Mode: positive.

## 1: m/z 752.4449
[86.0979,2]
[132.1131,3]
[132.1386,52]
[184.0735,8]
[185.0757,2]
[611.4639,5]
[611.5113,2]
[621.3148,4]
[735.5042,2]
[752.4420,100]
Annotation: Fragments with one fitting formula: 132.1386 C7H18NO+, 132.1131 C5H14N3O+. No formula scored well. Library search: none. It comes off at 4.8 min.

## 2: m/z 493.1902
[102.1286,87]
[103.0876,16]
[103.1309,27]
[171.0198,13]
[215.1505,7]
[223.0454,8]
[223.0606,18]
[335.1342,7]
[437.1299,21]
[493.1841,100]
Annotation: Fragments with one fitting formula: 102.1286 C6H16N+. No formula scored well. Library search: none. It comes off at 4.6 min.

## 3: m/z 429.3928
[59.0628,11]
[109.1015,60] C8H13+
[127.1115,14] C8H15O+
[180.9928,4]
[249.0661,5]
[267.2707,11]
[383.3362,5]
[393.3724,55] C26H49O2+ (2 H2O lost)
[411.3851,100] C26H51O3+ (H2O lost)
[412.3383,15]
Annotation: Tentative composition C26H53O4+. This ion alone may not settle the call. It comes off at 4.6 min.

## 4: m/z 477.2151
[59.0628,4]
[117.0079,6]
[147.0200,5] C5H8O3P+
[165.0298,11]
[183.0405,17]
[229.0027,42] C5H11O6P2+
[379.1006,11]
[417.1598,10] C19H31O6P2+ (C3H8O lost)
[435.1704,100] C19H33O7P2+ (C3H6 lost)
[477.2194,67] C22H39O7P2+ precursor
Annotation: Tentative composition C22H39O7P2+. It comes off at 3.9 min.

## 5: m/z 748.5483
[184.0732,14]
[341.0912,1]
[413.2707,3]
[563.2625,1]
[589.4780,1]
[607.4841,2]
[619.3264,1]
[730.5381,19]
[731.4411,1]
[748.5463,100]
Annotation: Mass differences fit H2O to 730.5381. Ranked ion formulas (unconfirmed): C40H79NO9P+, score 0.85. If right, neutral C40H78NO9P, [M+H]+. Assuming C40H79NO9P+: fragments: 730.5381 C40H77NO8P+, 607.4841 C37H68O4P+, 589.4780 C37H66O3P+, 184.0732 C5H15NO4P+. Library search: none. It comes off at 4.0 min.

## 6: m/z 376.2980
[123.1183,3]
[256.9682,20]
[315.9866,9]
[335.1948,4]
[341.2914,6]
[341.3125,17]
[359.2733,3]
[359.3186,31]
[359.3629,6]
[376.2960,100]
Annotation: Ion formula C22H43KNO+; adduct and structure open. This ion alone may not settle the call. It comes off at 4.5 min.

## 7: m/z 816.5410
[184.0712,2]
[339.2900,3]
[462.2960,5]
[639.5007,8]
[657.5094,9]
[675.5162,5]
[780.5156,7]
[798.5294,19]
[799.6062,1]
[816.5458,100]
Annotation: Mass differences fit H2O to 798.5294, 2 H2O to 780.5156. No formula scored well. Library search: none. It comes off at 4.0 min.

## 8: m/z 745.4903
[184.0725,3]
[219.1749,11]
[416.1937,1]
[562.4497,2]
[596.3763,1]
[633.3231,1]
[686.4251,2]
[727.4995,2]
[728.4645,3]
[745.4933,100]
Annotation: Mass differences fit NH3 to 728.4645. Ranked ion formulas (unconfirmed): C35H75N2O10P2+, score 0.14. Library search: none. It comes off at 4.3 min.

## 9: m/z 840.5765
[184.0716,8]
[363.2882,100] C23H39O3+
[682.3955,5]
[697.5395,5]
[780.5265,10]
[781.5073,5]
[782.5472,15] C44H79O9P+•
[806.5645,5]
[822.5654,10] C46H81NO9P+ (H2O lost)
[823.5408,6]
Annotation: Tentative composition C46H83NO10P+. It comes off at 5.0 min.

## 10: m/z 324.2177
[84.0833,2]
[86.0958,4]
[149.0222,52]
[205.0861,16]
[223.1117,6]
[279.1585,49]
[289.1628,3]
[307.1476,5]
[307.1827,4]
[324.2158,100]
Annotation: Ion formula C18H30NO4+; adduct and structure open. A better scan would help confirm this. It comes off at 4.4 min.

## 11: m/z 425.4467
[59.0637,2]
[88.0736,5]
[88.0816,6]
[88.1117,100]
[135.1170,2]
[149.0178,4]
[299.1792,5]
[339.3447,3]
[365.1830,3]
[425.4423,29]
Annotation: Fragments with one fitting formula: 88.1117 C5H14N+. Ranked ion formulas (unconfirmed): C27H57N2O+, score 0.24. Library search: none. It comes off at 4.5 min.

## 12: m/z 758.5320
[184.0735,11] C5H15NO4P+
[339.2905,1]
[341.3036,1]
[368.4207,1]
[599.5045,14] C39H67O4+ (C2H10NO5P lost)
[617.5058,7] C39H70O3P+ (C2H7NO6 lost)
[698.4578,1]
[724.4658,1]
[740.5215,36] C41H75NO8P+ (H2O lost)
[758.5375,100] C41H77NO9P+ precursor
Annotation: Tentative composition C41H77NO9P+. It comes off at 4.6 min.

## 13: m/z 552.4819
[89.0600,3]
[133.0843,5]
[283.1825,3]
[476.2206,3]
[476.2425,2]
[494.2451,4]
[534.5064,2]
[535.4584,51] C30H63O7+ (NH3 lost)
[535.5101,2]
[552.4828,100] C30H66NO7+ precursor
Annotation: [M+NH4]+ of C30H62O7; a weak lead is CCCCCCCCCCCCCCCCCCOCCOCCOCCOCCOCCOCCO or something close to it. A better scan would help confirm this. It comes off at 4.5 min.
Chance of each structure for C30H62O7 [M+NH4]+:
  CCCCCCCCCCCCCCCCCCOCCOCCOCCOCCOCCOCCO 54%
  none of these 46%

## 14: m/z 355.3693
[69.0716,2]
[83.0858,3]
[97.1014,2]
[121.1008,2]
[135.1158,3]
[149.1325,2]
[303.3043,11]
[321.3155,20]
[338.3420,100] C22H44NO+ (NH3 lost)
[355.3698,4] C22H47N2O+ precursor
Annotation: Tentative composition C22H47N2O+. It comes off at 4.5 min.

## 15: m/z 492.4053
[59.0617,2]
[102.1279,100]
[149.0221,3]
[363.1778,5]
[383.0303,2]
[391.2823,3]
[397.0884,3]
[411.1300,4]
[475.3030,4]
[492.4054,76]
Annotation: Tentative composition C30H54NO4+. A better scan would help confirm this. It comes off at 5.0 min.

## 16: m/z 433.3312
[71.0874,11]
[85.1022,10] C6H13+
[127.1475,5] C9H19+
[141.1669,9]
[149.0236,32] C8H5O3+
[167.0305,4]
[275.1644,11] C17H23O3+ (C10H22O lost)
[289.1864,8]
[293.1797,6]
[433.3333,100] C27H45O4+ precursor
Annotation: C27H45O4+; most likely C27H44O4 as [M+H]+. No structure assigned. A better scan would help confirm this. It comes off at 5.1 min.
Chance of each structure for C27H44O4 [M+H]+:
  2-O-decyl 1-O-nonyl benzene-1,2-dicarboxylate, CCCCCCCCCCOC(=O)c1ccccc1C(=O)OCCCCCCCCC 13%
  none of these 87%

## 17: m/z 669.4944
[146.9812,1]
[486.4301,17]
[610.4194,29] C32H62NNaO6P+ (C3H9N lost)
[667.3577,1]
[669.4947,100] C35H71N2NaO6P+ precursor
Annotation: A weak lead: SM 30:1;O2, C35H71N2O6P, [M+Na]+. It comes off at 4.3 min.

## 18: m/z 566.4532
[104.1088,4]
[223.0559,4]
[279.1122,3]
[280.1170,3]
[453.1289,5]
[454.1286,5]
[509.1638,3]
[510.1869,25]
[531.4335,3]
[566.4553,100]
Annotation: Tentative composition C30H65NO6P+. It comes off at 4.7 min.

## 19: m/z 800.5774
[184.0730,11] C5H15NO4P+
[339.2901,1] C21H39O3+
[641.5147,5]
[659.5314,1]
[688.3994,1]
[764.5372,1]
[782.5684,16] C44H81NO8P+ (H2O lost)
[798.0414,1]
[800.5787,100] C44H83NO9P+ precursor
Annotation: A weak lead: PC 36:3;O, C44H82NO9P, [M+H]+. It comes off at 5.1 min.

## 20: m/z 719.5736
[184.0723,28] C9H12O4+•
[301.1416,5] C11H26O7P+
[437.3138,1]
[441.2973,14] C21H46O7P+
[447.3374,1]
[465.3464,14] C23H50N2O5P+
[547.4724,6]
[604.5378,1]
[701.5603,5] C39H78N2O6P+ (H2O lost)
[719.5685,100] C39H80N2O7P+ precursor
Annotation: C39H80N2O7P+; most likely C39H79N2O7P as [M+H]+. No structure assigned. A better scan would help confirm this. It comes off at 4.8 min.

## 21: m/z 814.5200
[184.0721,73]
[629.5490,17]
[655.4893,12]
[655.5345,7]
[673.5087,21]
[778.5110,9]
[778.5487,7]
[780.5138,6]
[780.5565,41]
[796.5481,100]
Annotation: Tentative composition C43H77NO11P+. It comes off at 4.5 min.

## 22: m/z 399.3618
[145.1013,4] C11H13+
[173.1301,4]
[213.1560,3]
[227.1809,3]
[287.2735,4] C21H35+ (C7H12O lost)
[299.2734,3] C22H35+ (C6H12O lost)
[313.2852,3]
[354.3708,13]
[381.3534,30] C28H45+ (H2O lost)
[399.3630,100] C28H47O+ precursor
Annotation: Tentative composition C28H47O+. It comes off at 5.0 min.
Chance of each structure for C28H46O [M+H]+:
  Dihydrotachysterol, CC1CCC(O)CC1=CC=C1CCCC2(C)C1CCC2C(C)C=CC(C)C(C)C 35%
  fecosterol, C=C(CCC(C)C1CCC2C3=C(CCC21C)C1(C)CCC(O)CC1CC3)C(C)C 7%
  episterol, C=C(CCC(C)C1CCC2C3=CCC4CC(O)CCC4(C)C3CCC21C)C(C)C 6%
  none of these 52%

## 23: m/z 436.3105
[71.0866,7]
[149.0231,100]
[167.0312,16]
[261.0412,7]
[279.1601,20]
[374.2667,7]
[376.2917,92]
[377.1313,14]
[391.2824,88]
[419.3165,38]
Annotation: No formula scored well. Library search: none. It comes off at 4.5 min.

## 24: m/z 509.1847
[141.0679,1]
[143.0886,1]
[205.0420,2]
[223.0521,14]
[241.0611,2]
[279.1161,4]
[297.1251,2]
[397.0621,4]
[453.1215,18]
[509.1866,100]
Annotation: Likely metal adduct ion. It comes off at 4.7 min.

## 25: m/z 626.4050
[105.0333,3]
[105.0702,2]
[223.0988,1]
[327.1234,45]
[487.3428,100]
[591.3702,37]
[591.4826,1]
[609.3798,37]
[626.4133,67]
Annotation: Mass differences fit NH3 to 609.3798. Ranked ion formulas (unconfirmed): C37H56NO7+, score 0.52. If right, neutral C37H52O7, [M+NH4]+. Assuming C37H56NO7+: peaks explained: 609.3798 C37H53O7+, 591.3702 C37H51O6+, 487.3428 C30H47O5+, 327.1234 C19H19O5+. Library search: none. It comes off at 4.9 min.

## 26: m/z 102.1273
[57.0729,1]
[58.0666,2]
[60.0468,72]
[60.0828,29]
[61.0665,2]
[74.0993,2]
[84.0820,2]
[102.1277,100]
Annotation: Tentative composition C6H16N+. It comes off at 5.0 min.

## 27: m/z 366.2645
[88.0749,1]
[88.1123,100] C5H14N+
[102.0925,1]
[223.1037,1]
[279.0969,1]
[284.2956,4]
[366.2663,35] C21H36NO4+ precursor
Annotation: Tentative composition C21H36NO4+. A better scan would help confirm this. It comes off at 5.0 min.

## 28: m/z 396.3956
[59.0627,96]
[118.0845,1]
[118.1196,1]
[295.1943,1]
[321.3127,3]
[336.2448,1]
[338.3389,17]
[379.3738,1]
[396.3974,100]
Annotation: Tentative composition C24H50N3O+. This ion alone may not settle the call. It comes off at 4.5 min.

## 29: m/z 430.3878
[95.0860,1] C7H11+
[98.0965,1] C6H12N+
[156.1377,1] C9H18NO+
[174.1478,3]
[297.2788,17] C19H37O2+ (C6H15NO2 lost)
[395.3434,1]
[412.3715,4]
[413.3425,1]
[413.3590,3]
[430.3868,100] C25H52NO4+ precursor
Annotation: Tentative composition C25H52NO4+. A better scan would help confirm this. It comes off at 4.0 min.

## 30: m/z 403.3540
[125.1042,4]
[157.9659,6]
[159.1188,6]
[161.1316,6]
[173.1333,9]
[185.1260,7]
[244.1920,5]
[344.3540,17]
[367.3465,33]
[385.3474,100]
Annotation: Fragments with one fitting formula: 173.1333 C13H17+, 161.1316 C12H17+. No formula scored well. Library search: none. It comes off at 4.5 min.

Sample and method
Species: Homo sapiens
This injection: material: HuH-7_Lok liver cell line cells; dose: 200 µM oleate for 24 h; genotype: PNPLA3 wild type overexpression; medium: delipidated serum DMEM; strain: HuH-7_Lok; treatment: BSA-oleate
Data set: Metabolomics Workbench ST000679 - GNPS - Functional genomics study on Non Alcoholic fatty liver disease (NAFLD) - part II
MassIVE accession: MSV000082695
